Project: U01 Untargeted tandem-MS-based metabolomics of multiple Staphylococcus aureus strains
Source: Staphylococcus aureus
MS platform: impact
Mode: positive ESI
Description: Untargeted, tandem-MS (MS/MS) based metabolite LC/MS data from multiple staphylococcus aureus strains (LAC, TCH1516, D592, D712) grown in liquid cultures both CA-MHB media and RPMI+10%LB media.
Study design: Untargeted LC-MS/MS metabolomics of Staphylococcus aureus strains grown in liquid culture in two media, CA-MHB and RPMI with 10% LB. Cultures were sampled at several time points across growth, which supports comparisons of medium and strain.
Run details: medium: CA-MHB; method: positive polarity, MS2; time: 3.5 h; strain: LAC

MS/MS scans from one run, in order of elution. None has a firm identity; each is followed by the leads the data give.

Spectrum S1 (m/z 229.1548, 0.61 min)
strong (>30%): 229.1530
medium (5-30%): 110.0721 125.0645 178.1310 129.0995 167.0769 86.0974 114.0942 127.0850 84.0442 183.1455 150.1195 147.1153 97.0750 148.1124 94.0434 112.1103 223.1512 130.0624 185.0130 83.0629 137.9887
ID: Ion formula probably C11H21N2O3+. This scan alone may not settle the call.

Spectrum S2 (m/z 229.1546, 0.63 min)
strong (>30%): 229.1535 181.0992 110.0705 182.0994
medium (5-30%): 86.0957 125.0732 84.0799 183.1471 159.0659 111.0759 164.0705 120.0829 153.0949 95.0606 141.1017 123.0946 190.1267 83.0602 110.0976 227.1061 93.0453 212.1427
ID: The ion is C11H21N2O3+. This scan alone may not settle the call. Some main peaks are unassigned, so the spectrum may be mixed.

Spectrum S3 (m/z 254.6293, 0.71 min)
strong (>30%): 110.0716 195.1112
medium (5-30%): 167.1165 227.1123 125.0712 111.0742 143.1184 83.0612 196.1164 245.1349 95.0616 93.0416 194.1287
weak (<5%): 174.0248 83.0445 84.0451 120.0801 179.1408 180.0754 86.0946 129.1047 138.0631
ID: Formula: undetermined. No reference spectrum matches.

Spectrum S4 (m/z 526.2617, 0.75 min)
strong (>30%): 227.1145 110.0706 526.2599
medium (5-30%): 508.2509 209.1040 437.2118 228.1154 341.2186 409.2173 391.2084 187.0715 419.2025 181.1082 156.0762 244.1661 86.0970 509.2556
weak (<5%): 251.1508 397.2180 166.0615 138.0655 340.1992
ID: Tentatively CC(C)CC(NC(=O)CNC(=O)C(N)CCC(=O)O)C(=O)NC(Cc1cnc[nH]1)C(=O)NC(C)C(=O)O or a related isomer (C22H35N7O8, [M+H]+). Class: Polypeptides. Estimated probability 0.52.
Fragment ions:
- m/z 86.0970 C5H12N+
- m/z 110.0706 C5H8N3+
- m/z 156.0762 C6H10N3O2+
- m/z 181.1082 C8H13N4O+
- m/z 397.2180 C17H29N6O5+
- m/z 409.2173 C18H29N6O5+
- m/z 419.2025 C19H27N6O5+
- m/z 437.2118 C19H29N6O6+ loss of C3H7NO2
- m/z 508.2509 C22H34N7O7+ loss of H2O
- m/z 526.2599 C22H36N7O8+ precursor
Possible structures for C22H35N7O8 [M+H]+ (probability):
- CC(C)CC(NC(=O)CNC(=O)C(N)CCC(=O)O)C(=O)NC(Cc1cnc[nH]1)C(=O)NC(C)C(=O)O, p=24%
- CCC(C)C(NC(=O)CNC(=O)C(N)CCC(=O)O)C(=O)NC(Cc1cnc[nH]1)C(=O)NC(C)C(=O)O (in silico), p=3%
- other, p=73%

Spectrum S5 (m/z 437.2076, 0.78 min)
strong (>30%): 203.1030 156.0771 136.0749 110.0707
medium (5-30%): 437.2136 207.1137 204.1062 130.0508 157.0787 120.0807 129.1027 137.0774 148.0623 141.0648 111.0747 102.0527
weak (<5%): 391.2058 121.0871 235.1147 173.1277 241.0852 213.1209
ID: Fragments with one fitting formula: 129.1027 C6H13N2O+, 120.0807 C8H10N+. Formula: undetermined. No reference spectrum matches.

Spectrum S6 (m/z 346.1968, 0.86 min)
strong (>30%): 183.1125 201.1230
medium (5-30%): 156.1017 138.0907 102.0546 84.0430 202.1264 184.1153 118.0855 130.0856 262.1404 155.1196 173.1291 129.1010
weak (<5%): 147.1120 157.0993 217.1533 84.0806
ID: C15H28N3O6+; most likely C15H27N3O6 as [M+H]+. No structure assigned. Estimated probability 0.85.
Fragment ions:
- m/z 84.0430 C4H6NO+
- m/z 102.0546 C4H8NO2+
- m/z 118.0855 C5H12NO2+
- m/z 129.1010 C6H13N2O+
- m/z 130.0856 C6H12NO2+
- m/z 138.0907 C8H12NO+
- m/z 147.1120 C6H15N2O2+
- m/z 156.1017 C8H14NO2+
- m/z 157.0993 C12H13+
- m/z 173.1291 C8H17N2O2+
- m/z 183.1125 C9H15N2O2+
- m/z 201.1230 C9H17N2O3+
Possible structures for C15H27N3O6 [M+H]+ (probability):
- Glu-Val-Val, CC(C)C(NC(=O)C(NC(=O)C(N)CCC(=O)O)C(C)C)C(=O)O, p=47%
- other, p=53%

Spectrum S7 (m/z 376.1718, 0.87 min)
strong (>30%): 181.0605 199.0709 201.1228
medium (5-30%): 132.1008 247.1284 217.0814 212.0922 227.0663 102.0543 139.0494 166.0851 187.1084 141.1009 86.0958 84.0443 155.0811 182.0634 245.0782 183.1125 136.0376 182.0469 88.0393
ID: Tentatively Glu-Asp-Leu, CC(C)CC(NC(=O)C(CC(=O)O)NC(=O)C(N)CCC(=O)O)C(=O)O or a related isomer (C15H25N3O8, [M+H]+). Class: Polypeptides. Estimated probability 0.50.
Fragment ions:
- m/z 84.0443 C4H6NO+
- m/z 86.0958 C5H12N+
- m/z 88.0393 C3H6NO2+
- m/z 102.0543 C4H8NO2+
- m/z 132.1008 C6H14NO2+
- m/z 136.0376 C7H6NO2+
- m/z 139.0494 C6H7N2O2+
- m/z 141.1009 C7H13N2O+
- m/z 155.0811 C7H11N2O2+
- m/z 166.0851 C9H12NO2+
- m/z 181.0605 C8H9N2O3+
- m/z 183.1125 C9H15N2O2+
- m/z 187.1084 C8H15N2O3+
- m/z 199.0709 C8H11N2O4+
- m/z 201.1228 C9H17N2O3+
- m/z 212.0922 C10H14NO4+
- m/z 217.0814 C8H13N2O5+
- m/z 227.0663 C9H11N2O5+
- m/z 247.1284 C10H19N2O5+
Possible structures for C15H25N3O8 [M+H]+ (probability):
- Glu-Asp-Leu, CC(C)CC(NC(=O)C(CC(=O)O)NC(=O)C(N)CCC(=O)O)C(=O)O, p=18%
- Glu-Asp-Ile, CCC(C)C(NC(=O)C(CC(=O)O)NC(=O)C(N)CCC(=O)O)C(=O)O, p=8%
- other, p=74%

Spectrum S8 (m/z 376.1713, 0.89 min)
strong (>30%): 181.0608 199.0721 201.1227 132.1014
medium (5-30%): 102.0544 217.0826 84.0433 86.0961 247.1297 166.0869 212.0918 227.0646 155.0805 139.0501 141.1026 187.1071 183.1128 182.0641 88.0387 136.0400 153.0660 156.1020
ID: Tentatively Glu-Asp-Leu, CC(C)CC(NC(=O)C(CC(=O)O)NC(=O)C(N)CCC(=O)O)C(=O)O or a related isomer (C15H25N3O8, [M+H]+). Class: Polypeptides. Estimated probability 0.50.
Fragment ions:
- m/z 84.0433 C4H6NO+
- m/z 86.0961 C5H12N+
- m/z 88.0387 C3H6NO2+
- m/z 102.0544 C4H8NO2+
- m/z 132.1014 C6H14NO2+
- m/z 136.0400 C7H6NO2+
- m/z 139.0501 C6H7N2O2+
- m/z 141.1026 C7H13N2O+
- m/z 153.0660 C7H9N2O2+
- m/z 155.0805 C7H11N2O2+
- m/z 156.1020 C8H14NO2+
- m/z 166.0869 C9H12NO2+
- m/z 181.0608 C8H9N2O3+
- m/z 183.1128 C9H15N2O2+
- m/z 187.1071 C8H15N2O3+
- m/z 199.0721 C8H11N2O4+
- m/z 201.1227 C9H17N2O3+
- m/z 212.0918 C10H14NO4+
- m/z 217.0826 C8H13N2O5+
- m/z 227.0646 C9H11N2O5+
Possible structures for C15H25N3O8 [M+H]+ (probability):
- Glu-Asp-Leu, CC(C)CC(NC(=O)C(CC(=O)O)NC(=O)C(N)CCC(=O)O)C(=O)O, p=18%
- Glu-Asp-Ile, CCC(C)C(NC(=O)C(CC(=O)O)NC(=O)C(N)CCC(=O)O)C(=O)O, p=8%
- other, p=74%

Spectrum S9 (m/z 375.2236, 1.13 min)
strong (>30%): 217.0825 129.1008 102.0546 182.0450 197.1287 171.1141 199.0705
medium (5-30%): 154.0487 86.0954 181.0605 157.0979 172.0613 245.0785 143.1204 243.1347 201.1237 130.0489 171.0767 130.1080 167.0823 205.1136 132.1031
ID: C16H31N4O6+; most likely C16H30N4O6 as [M+H]+. No structure assigned. Estimated probability 0.79.
Fragment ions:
- m/z 86.0954 C5H12N+
- m/z 102.0546 C4H8NO2+
- m/z 129.1008 C6H13N2O+
- m/z 130.0489 C5H8NO3+
- m/z 154.0487 C7H8NO3+
- m/z 171.0767 C7H11N2O3+
- m/z 181.0605 C8H9N2O3+
- m/z 182.0450 C8H8NO4+
- m/z 197.1287 C10H17N2O2+
- m/z 199.0705 C8H11N2O4+
- m/z 201.1237 C9H17N2O3+
- m/z 217.0825 C8H13N2O5+

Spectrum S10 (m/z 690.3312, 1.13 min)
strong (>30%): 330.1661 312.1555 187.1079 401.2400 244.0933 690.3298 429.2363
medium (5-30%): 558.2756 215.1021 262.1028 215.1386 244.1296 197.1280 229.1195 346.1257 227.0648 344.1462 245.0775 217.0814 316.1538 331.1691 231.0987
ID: C28H48N7O13+; most likely C28H47N7O13 as [M+H]+. No structure assigned. Estimated probability 0.81.
Fragment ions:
- m/z 187.1079 C8H15N2O3+
- m/z 197.1280 C10H17N2O2+
- m/z 215.1386 C10H19N2O3+
- m/z 429.2363 C24H33N2O5+
- m/z 558.2756 C24H40N5O10+
- m/z 690.3298 C28H48N7O13+ precursor

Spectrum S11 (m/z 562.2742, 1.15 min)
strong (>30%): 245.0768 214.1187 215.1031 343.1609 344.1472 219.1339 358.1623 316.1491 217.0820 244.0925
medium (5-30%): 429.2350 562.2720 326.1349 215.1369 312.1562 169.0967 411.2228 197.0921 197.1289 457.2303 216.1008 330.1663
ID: C23H40N5O11+; most likely C23H39N5O11 as [M+H]+. No structure assigned. Estimated probability 0.80.
Fragment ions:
- m/z 169.0967 C8H13N2O2+
- m/z 197.0921 C9H13N2O3+
- m/z 197.1289 C10H17N2O2+
- m/z 214.1187 C9H16N3O3+
- m/z 215.1031 C9H15N2O4+
- m/z 215.1369 C10H19N2O3+
- m/z 216.1008 C13H14NO2+
- m/z 217.0820 C8H13N2O5+
- m/z 219.1339 C9H19N2O4+
- m/z 244.0925 C9H14N3O5+
- m/z 245.0768 C9H13N2O6+
- m/z 312.1562 C14H22N3O5+
- m/z 316.1491 C13H22N3O6+
- m/z 326.1349 C14H20N3O6+
- m/z 330.1663 C14H24N3O6+
- m/z 358.1623 C20H24NO5+
- m/z 457.2303 C20H33N4O8+
- m/z 562.2720 C23H40N5O11+ precursor

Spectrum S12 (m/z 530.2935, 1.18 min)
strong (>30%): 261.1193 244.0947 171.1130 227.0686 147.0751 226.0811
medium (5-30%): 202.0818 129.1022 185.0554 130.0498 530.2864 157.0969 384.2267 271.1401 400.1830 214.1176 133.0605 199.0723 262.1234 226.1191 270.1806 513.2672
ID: Tentatively CCC(C)C(N)C(=O)NCC(=O)NC(C(=O)NC(CC(N)=O)C(=O)NC(CCC(N)=O)C(=O)O)C(C)C or a related isomer (C22H39N7O8, [M+H]+). Class: Polypeptides. Estimated probability 0.50.
Fragment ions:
- m/z 129.1022 C6H13N2O+
- m/z 130.0498 C5H8NO3+
- m/z 133.0605 C4H9N2O3+
- m/z 147.0751 C5H11N2O3+
- m/z 157.0969 C7H13N2O2+
- m/z 171.1130 C8H15N2O2+
- m/z 199.0723 C9H7N6+
- m/z 214.1176 C9H16N3O3+
- m/z 227.0686 C14H11O3+
- m/z 261.1193 C9H17N4O5+
- m/z 270.1806 C13H24N3O3+
- m/z 513.2672 C22H37N6O8+ loss of NH3
- m/z 530.2864 C22H40N7O8+ precursor
Possible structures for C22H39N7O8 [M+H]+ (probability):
- CCC(C)C(N)C(=O)NCC(=O)NC(C(=O)NC(CC(N)=O)C(=O)NC(CCC(N)=O)C(=O)O)C(C)C, p=13%
- CC(C)CC(N)C(=O)NCC(=O)NC(C(=O)NC(CC(N)=O)C(=O)NC(CCC(N)=O)C(=O)O)C(C)C (in silico), p=3%
- other, p=84%

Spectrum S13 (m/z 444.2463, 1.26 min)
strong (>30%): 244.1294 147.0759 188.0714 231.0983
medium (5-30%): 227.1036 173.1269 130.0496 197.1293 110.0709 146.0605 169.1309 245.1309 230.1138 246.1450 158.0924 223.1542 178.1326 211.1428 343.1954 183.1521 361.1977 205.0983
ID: Ion formula probably C19H34N5O7+. Estimated probability 0.56.
Fragment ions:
- m/z 110.0709 C5H8N3+
- m/z 130.0496 C5H8NO3+
- m/z 146.0605 C9H8NO+
- m/z 147.0759 C5H11N2O3+
- m/z 158.0924 C6H12N3O2+
- m/z 173.1269 C8H17N2O2+
- m/z 178.1326 C10H16N3+
- m/z 205.0983 C16H13+
- m/z 211.1428 C11H19N2O2+
- m/z 343.1954 C15H27N4O5+

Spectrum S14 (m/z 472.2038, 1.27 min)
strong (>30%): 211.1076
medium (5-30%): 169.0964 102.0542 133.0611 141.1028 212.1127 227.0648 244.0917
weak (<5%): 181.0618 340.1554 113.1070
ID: Ion formula probably C19H30N5O9+. Estimated probability 0.59.
Fragment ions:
- m/z 102.0542 C4H8NO2+
- m/z 133.0611 C4H9N2O3+
- m/z 141.1028 C7H13N2O+
- m/z 169.0964 C8H13N2O2+
- m/z 211.1076 C10H15N2O3+
- m/z 227.0648 C9H11N2O5+
- m/z 244.0917 C9H14N3O5+

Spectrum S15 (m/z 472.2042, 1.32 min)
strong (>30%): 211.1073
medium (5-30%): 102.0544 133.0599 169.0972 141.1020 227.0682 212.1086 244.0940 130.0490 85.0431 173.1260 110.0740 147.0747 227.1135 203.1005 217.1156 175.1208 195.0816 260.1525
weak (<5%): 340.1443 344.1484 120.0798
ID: Ion formula probably C19H30N5O9+. Estimated probability 0.59.
Fragment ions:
- m/z 102.0544 C4H8NO2+
- m/z 120.0798 C8H10N+
- m/z 130.0490 C5H8NO3+
- m/z 133.0599 C4H9N2O3+
- m/z 141.1020 C7H13N2O+
- m/z 147.0747 C5H11N2O3+
- m/z 169.0972 C8H13N2O2+
- m/z 175.1208 C11H15N2+
- m/z 203.1005 C8H15N2O4+
- m/z 211.1073 C10H15N2O3+
- m/z 227.0682 C14H11O3+
- m/z 227.1135 C9H15N4O3+
- m/z 340.1443 C10H22N5O8+

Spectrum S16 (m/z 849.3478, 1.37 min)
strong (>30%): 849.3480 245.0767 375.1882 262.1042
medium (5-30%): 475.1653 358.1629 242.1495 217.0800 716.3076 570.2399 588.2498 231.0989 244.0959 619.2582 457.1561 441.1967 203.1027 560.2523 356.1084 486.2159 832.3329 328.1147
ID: Ion formula probably C33H53N8O18+. Estimated probability 0.67.
Fragment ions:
- m/z 242.1495 C11H20N3O3+
- m/z 244.0959 C14H14NO3+
- m/z 849.3480 C33H53N8O18+ precursor

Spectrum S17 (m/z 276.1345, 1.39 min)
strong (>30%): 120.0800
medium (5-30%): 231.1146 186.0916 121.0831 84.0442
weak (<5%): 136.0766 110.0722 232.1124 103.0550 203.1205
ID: Tentatively Cyclo(S-Phe-S-Gln), NC(=O)CCC1NC(=O)C(Cc2ccccc2)NC1=O or a related isomer (C14H17N3O3, [M+H]+). Class: Carboxylic acids and derivatives. Estimated probability 0.65.
Fragment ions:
- m/z 84.0442 C4H6NO+
- m/z 103.0550 C8H7+
- m/z 120.0800 C8H10N+
- m/z 186.0916 C12H12NO+ loss of C2H6N2O2
Possible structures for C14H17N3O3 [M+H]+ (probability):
- Cyclo(S-Phe-S-Gln), NC(=O)CCC1NC(=O)C(Cc2ccccc2)NC1=O, p=65%
- other, p=35%

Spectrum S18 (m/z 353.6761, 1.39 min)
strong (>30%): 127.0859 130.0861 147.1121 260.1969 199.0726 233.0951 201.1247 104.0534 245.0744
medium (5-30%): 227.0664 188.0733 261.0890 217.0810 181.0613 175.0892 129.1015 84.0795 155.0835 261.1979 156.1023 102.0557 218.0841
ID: Fragments with one fitting formula: 102.0557 C4H8NO2+, 84.0795 C5H10N+. Possible markers: 84.0795 (lysine or pipecolate immonium). Formula: undetermined. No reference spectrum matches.

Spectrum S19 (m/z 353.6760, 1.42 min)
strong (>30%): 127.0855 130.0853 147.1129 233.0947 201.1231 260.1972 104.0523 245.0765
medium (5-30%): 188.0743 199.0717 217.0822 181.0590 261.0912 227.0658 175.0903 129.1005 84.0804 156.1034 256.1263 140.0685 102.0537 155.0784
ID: Fragments with one fitting formula: 102.0537 C4H8NO2+, 84.0804 C5H10N+. Possible markers: 84.0804 (lysine or pipecolate immonium). Formula: undetermined. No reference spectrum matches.

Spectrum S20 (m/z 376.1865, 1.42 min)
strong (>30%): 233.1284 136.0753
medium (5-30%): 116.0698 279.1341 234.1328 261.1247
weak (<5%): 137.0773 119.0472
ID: Tentatively Pro-Tyr-Pro, O=C(NC(Cc1ccc(O)cc1)C(=O)N1CCCC1C(=O)O)C1CCCN1 or a related isomer (C19H25N3O5, [M+H]+). Class: Polypeptides. Estimated probability 0.64.
Fragment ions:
- m/z 116.0698 C5H10NO2+
- m/z 136.0753 C8H10NO+
- m/z 233.1284 C13H17N2O2+
- m/z 279.1341 C14H19N2O4+ loss of C5H7NO
Possible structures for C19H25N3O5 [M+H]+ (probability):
- Pro-Tyr-Pro, O=C(NC(Cc1ccc(O)cc1)C(=O)N1CCCC1C(=O)O)C1CCCN1, p=64%
- Tyr-Pro-Pro, NC(Cc1ccc(O)cc1)C(=O)N1CCCC1C(=O)N1CCCC1C(=O)O, p=8%
- other, p=28%

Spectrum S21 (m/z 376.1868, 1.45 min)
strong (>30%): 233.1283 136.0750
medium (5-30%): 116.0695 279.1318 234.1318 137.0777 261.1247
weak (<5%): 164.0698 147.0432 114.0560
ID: Tentatively Pro-Tyr-Pro, O=C(NC(Cc1ccc(O)cc1)C(=O)N1CCCC1C(=O)O)C1CCCN1 or a related isomer (C19H25N3O5, [M+H]+). Class: Polypeptides. Estimated probability 0.64.
Fragment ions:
- m/z 116.0695 C5H10NO2+
- m/z 136.0750 C8H10NO+
- m/z 233.1283 C13H17N2O2+
- m/z 279.1318 C14H19N2O4+ loss of C5H7NO
Possible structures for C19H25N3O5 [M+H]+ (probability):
- Pro-Tyr-Pro, O=C(NC(Cc1ccc(O)cc1)C(=O)N1CCCC1C(=O)O)C1CCCN1, p=64%
- Tyr-Pro-Pro, NC(Cc1ccc(O)cc1)C(=O)N1CCCC1C(=O)N1CCCC1C(=O)O, p=8%
- other, p=28%

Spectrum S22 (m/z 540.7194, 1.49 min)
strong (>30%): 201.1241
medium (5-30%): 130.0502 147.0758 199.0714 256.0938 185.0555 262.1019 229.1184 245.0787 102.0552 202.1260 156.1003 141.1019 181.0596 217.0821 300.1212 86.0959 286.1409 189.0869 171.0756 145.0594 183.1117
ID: Fragments with one fitting formula: 145.0594 C5H9N2O3+, 102.0552 C4H8NO2+, 86.0959 C5H12N+. Formula: undetermined. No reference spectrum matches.
